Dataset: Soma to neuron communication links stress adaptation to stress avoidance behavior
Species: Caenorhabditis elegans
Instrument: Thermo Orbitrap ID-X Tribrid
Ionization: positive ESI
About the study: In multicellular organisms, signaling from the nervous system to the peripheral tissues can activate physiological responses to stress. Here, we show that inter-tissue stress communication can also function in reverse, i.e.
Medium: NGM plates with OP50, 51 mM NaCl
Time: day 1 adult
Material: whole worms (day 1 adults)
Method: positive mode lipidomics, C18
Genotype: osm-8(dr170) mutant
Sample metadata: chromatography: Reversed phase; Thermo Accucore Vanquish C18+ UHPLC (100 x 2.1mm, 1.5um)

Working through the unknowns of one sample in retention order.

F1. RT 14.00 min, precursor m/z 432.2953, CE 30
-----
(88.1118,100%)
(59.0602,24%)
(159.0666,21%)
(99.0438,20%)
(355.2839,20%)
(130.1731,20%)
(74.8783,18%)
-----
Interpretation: Ion formula probably C22H42NO7+. A better scan would help confirm this. The spectrum may be mixed.
Fragment ions: 355.2839 C21H39O4+ loss of CH3NO3 | 99.0438 C5H7O2+ | 88.1118 C5H14N+

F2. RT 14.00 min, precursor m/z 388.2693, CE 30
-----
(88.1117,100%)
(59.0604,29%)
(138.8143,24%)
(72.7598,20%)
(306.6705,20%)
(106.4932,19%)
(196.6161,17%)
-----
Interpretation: Ion formula probably C20H38NO6+. A better scan would help confirm this. Some main peaks are unassigned, so the spectrum may be mixed. The spectrum may be mixed.

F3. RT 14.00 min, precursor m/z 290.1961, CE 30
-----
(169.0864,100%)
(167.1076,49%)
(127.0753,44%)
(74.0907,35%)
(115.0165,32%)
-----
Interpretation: Ion formula probably C14H28NO5+. This spectrum alone may not be enough to confirm it. Some main peaks are unassigned, so the spectrum may be mixed. The spectrum may be mixed.

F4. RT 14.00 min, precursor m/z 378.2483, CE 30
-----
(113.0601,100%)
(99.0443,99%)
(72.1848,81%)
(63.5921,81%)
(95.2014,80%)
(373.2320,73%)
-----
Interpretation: Ion formula probably C18H36NO7+. A better scan would help confirm this. Some main peaks are unassigned, so the spectrum may be mixed. The spectrum may be mixed.

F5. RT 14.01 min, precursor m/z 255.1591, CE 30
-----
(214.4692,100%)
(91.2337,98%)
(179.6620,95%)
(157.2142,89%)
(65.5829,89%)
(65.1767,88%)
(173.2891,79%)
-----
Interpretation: Ion formula probably C14H23O4+. A better scan would help confirm this. Some main peaks are unassigned, so the spectrum may be mixed. The spectrum may be mixed.

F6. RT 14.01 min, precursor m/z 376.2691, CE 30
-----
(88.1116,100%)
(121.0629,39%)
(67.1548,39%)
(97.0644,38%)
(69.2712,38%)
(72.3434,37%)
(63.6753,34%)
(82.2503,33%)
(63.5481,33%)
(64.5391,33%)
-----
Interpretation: Ion formula probably C19H38NO6+. Some main peaks are unassigned, so the spectrum may be mixed. The spectrum may be mixed.

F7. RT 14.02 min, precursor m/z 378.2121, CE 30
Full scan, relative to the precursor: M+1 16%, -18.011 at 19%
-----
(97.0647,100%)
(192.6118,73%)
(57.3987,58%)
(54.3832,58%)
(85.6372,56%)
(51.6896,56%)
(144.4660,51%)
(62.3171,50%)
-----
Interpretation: The ion is C17H32NO8+. A better scan would help confirm this. Some main peaks are unassigned, so the spectrum may be mixed.

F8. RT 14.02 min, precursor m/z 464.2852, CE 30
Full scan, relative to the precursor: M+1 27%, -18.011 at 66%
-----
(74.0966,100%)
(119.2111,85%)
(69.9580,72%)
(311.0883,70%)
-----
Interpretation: Ion formula probably C22H42NO9+. This ion alone may not settle the call. Some main peaks are unassigned, so the spectrum may be mixed.

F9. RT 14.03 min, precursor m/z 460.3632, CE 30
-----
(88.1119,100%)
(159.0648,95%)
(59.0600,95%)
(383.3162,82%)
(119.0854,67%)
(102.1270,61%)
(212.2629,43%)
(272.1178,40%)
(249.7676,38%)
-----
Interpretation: Ion formula probably C25H50NO6+. The spectrum may be mixed.
Fragment ions: 159.0648 C7H11O4+ | 119.0854 C9H11+

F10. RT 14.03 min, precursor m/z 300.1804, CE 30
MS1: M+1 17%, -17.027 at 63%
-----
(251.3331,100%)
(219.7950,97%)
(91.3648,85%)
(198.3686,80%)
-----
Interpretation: Ion formula probably C15H26NO5+. This ion alone may not settle the call. Some main peaks are unassigned, so the spectrum may be mixed.

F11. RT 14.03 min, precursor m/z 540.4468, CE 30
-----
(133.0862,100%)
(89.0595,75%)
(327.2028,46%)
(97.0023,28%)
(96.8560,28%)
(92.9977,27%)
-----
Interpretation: [M+NH4]+ of C28H58O8; a weak lead is CCCCCCCCCCCCCCOCCOCCOCCOCCOCCOCCOCCO or something close to it. Likely class: Organooxygen compounds. The spectrum may be mixed.
Candidates for C28H58O8 [M+NH4]+, with the chance of each: 0.57 CCCCCCCCCCCCCCOCCOCCOCCOCCOCCOCCOCCO | 0.43 none of these

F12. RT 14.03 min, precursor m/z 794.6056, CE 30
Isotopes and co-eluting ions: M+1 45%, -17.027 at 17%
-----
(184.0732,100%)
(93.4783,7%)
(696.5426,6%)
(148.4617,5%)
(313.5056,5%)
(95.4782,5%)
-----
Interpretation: The ion is C46H85NO7P+. Likely class: Glycerophospholipids. A better scan would help confirm this.
Fragment ions: 184.0732 C5H15NO4P+

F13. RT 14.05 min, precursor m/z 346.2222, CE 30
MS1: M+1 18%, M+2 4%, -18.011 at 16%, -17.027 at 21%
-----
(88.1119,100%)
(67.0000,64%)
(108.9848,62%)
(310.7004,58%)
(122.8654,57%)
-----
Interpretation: Ion formula probably C17H32NO6+. A better scan would help confirm this. Some main peaks are unassigned, so the spectrum may be mixed.

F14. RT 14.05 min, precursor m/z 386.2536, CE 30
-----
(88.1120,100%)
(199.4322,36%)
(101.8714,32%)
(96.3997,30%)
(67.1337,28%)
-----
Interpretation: Ion formula probably C20H36NO6+. A better scan would help confirm this. Some main peaks are unassigned, so the spectrum may be mixed. The spectrum may be mixed.

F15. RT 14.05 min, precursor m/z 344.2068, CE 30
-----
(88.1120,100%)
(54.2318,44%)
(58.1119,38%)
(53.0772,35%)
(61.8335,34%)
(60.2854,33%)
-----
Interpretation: Ion formula probably C17H30NO6+. This ion alone may not settle the call. Some main peaks are unassigned, so the spectrum may be mixed. The spectrum may be mixed.

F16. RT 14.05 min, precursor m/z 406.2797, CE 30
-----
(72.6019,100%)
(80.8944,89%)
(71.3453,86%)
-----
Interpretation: Ion formula probably C20H40NO7+. A better scan would help confirm this. Some main peaks are unassigned, so the spectrum may be mixed. The spectrum may be mixed.

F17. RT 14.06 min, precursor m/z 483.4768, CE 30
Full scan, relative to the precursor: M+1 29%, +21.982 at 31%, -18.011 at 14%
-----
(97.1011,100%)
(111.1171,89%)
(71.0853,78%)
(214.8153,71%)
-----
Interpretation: Ion formula probably C31H63O3+.
Fragment ions: 111.1171 C8H15+ | 97.1011 C7H13+ | 71.0853 C5H11+
Candidates for C31H62O3 [M+H]+, with the chance of each: 0.18 methyl (5S)-5-hydroxytriacontanoate, CCCCCCCCCCCCCCCCCCCCCCCCCC(O)CCCC(=O)OC | 0.06 CCCCCCCCCCCCCCCCCCCCCCCCCCCC(O)CC(=O)OC | 0.05 methyl (5R)-5-methoxynonacosanoate, CCCCCCCCCCCCCCCCCCCCCCCCC(CCCC(=O)OC)OC | 0.04 omega-hydroxyhentriacontanoic acid, O=C(O)CCCCCCCCCCCCCCCCCCCCCCCCCCCCCCO | 0.03 3-hydroxy-2,4-dimethylheptacosyl acetate, CCCCCCCCCCCCCCCCCCCCCCCC(C)C(O)C(C)COC(C)=O | 0.64 none of these

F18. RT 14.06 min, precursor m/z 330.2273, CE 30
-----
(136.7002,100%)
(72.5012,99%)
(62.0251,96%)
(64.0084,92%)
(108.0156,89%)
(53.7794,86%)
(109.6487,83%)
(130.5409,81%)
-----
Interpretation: Ion formula probably C17H32NO5+. A better scan would help confirm this. Some main peaks are unassigned, so the spectrum may be mixed. The spectrum may be mixed.

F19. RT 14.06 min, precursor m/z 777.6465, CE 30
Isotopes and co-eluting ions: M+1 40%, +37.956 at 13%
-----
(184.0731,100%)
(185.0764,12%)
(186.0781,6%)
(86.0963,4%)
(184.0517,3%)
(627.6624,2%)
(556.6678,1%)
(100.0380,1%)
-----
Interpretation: Likely the lipid PC O-35:1 (C43H86NO7P, [M+NH4]+).
Fragment ions: 184.0731 C5H15NO4P+ | 86.0963 C5H12N+

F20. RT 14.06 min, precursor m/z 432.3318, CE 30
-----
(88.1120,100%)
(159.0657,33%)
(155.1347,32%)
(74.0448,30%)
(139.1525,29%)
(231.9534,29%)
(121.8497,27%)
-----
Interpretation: Ion formula probably C23H46NO6+. A better scan would help confirm this. Some main peaks are unassigned, so the spectrum may be mixed. The spectrum may be mixed.

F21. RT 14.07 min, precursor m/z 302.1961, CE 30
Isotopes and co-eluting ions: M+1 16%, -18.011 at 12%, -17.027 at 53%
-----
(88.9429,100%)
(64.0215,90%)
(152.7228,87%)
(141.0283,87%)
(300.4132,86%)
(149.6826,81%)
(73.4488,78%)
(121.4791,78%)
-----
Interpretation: Ion formula probably C15H28NO5+. A better scan would help confirm this. Some main peaks are unassigned, so the spectrum may be mixed.

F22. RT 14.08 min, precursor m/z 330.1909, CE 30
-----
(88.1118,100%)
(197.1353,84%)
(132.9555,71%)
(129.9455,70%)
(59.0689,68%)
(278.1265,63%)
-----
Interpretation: Ion formula probably C16H28NO6+. Some main peaks are unassigned, so the spectrum may be mixed. The spectrum may be mixed.

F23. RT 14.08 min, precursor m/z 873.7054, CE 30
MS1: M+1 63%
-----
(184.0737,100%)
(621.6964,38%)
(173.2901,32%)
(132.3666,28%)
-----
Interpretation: Ion formula probably C49H98N2O8P+.
Fragment ions: 184.0737 C5H15NO4P+

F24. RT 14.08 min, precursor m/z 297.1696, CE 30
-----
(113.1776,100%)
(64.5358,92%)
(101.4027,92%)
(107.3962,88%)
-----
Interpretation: Ion formula probably C16H25O5+. This ion alone may not settle the call. Some main peaks are unassigned, so the spectrum may be mixed. The spectrum may be mixed.

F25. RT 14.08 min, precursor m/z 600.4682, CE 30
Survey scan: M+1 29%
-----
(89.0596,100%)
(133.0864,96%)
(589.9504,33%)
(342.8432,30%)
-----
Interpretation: Likely Polidocanol, CCCCCCCCCCCCOCCOCCOCCOCCOCCOCCOCCOCCOCCO or a close isomer (C30H62O10, [M+NH4]+). Likely class: Organooxygen compounds.
Fragment ions: 133.0864 C6H13O3+ | 89.0596 C4H9O2+
Candidates for C30H62O10 [M+NH4]+, with the chance of each: 0.32 Polidocanol, CCCCCCCCCCCCOCCOCCOCCOCCOCCOCCOCCOCCOCCO | 0.06 CCCCCCOCCOCCOCCOCCOCCOCCOCCOCCOCCOCCCCCC | 0.05 CCCCCCCOCCOCCOCCOCCOCCOCCOCCOCCOCCOCCCCC | 0.57 none of these

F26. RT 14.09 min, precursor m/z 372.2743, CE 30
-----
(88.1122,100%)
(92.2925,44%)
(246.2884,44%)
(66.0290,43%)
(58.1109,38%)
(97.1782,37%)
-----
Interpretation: Ion formula probably C20H38NO5+. Some main peaks are unassigned, so the spectrum may be mixed. The spectrum may be mixed.

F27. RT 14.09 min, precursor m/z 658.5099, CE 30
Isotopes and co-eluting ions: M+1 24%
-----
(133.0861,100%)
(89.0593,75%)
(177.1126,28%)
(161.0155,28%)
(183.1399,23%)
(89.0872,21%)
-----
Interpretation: Likely formula C33H68O11 ([M+NH4]+, ion C33H72NO11+). Likely class: Organooxygen compounds.
Fragment ions: 177.1126 C8H17O4+ | 133.0861 C6H13O3+ | 89.0593 C4H9O2+
Candidates for C33H68O11 [M+NH4]+, with the chance of each: 0.22 C13-Alcohol-10-ethoxylate, CCCCCCCCCCCCCOCCOCCOCCOCCOCCOCCOCCOCCOCCOCCO | 0.78 none of these

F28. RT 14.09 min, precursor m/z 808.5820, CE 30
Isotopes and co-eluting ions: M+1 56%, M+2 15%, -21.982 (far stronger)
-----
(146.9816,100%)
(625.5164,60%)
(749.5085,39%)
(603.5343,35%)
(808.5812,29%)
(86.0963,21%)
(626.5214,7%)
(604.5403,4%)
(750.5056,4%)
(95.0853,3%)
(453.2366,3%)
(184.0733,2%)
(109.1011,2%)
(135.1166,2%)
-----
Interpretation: The ion is C44H84NNaO8P+. Likely class: Glycerophospholipids.
Fragment ions: 808.5812 C44H84NNaO8P+ (precursor) | 749.5085 C41H75NaO8P+ loss of C3H9N | 603.5343 C39H71O4+ | 146.9816 C2H5NaO4P+ | 86.0963 C5H12N+

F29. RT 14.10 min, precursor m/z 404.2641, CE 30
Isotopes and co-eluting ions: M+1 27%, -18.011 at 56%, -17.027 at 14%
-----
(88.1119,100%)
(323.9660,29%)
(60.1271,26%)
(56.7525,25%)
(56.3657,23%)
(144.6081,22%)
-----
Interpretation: Ion formula probably C20H38NO7+. This ion alone may not settle the call. Some main peaks are unassigned, so the spectrum may be mixed.
